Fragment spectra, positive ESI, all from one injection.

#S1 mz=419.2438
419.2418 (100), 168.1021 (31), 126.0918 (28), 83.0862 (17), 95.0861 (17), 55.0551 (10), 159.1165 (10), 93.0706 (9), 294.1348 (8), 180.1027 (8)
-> Small ions: 126.0918 C7H12NO+, 95.0861 C7H11+, 93.0706 C7H9+, 83.0862 C6H11+, 55.0551 C4H7+. Elutes at 4.0 min.

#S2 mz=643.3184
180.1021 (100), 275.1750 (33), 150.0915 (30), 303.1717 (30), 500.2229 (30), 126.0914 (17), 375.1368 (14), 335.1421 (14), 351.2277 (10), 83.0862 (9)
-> Ion C33H47N4O7S+, likely [M+H]+ of C33H46N4O7S; structure open. Class: Tetrapyrroles and derivatives. Estimated probability 0.86. Elutes at 3.9 min.
Peak assignments: 83.0862 = C6H11+; 126.0914 = C7H12NO+; 150.0915 = C9H12NO+; 180.1021 = C10H14NO2+; 303.1717 = C17H23N2O3+; 335.1421 = C17H23N2O3S+; 351.2277 = C19H31N2O4+; 375.1368 = C16H25NO7S+•; 500.2229 = C26H34N3O5S+

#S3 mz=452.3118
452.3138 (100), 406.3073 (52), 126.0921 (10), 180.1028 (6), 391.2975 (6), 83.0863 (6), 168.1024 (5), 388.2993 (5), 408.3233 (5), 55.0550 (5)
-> Tentative composition C24H42N3O5+. Estimated probability 0.75. Elutes at 3.9 min.
Peak assignments: 55.0550 = C4H7+; 83.0863 = C6H11+; 126.0921 = C7H12NO+; 168.1024 = C9H14NO2+; 180.1028 = C10H14NO2+; 391.2975 = C23H39N2O3+; 406.3073 = C23H40N3O3+; 408.3233 = C23H42N3O3+; 452.3138 = C24H42N3O5+ (precursor)

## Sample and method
Organism: Homo sapiens
Instrument: Q Exactive
Study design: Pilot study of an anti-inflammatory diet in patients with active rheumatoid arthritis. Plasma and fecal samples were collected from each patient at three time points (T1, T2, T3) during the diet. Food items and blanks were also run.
Extract: methanol-water (1:1)
Clinical group: rheumatoid arthritis
Treatment: anti-inflammatory diet
Material: feces
Method: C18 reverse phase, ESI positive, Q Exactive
Time: visit T1
Project: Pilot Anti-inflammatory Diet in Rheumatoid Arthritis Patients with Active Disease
Keywords: rheumatoid arthritis, diet
MassIVE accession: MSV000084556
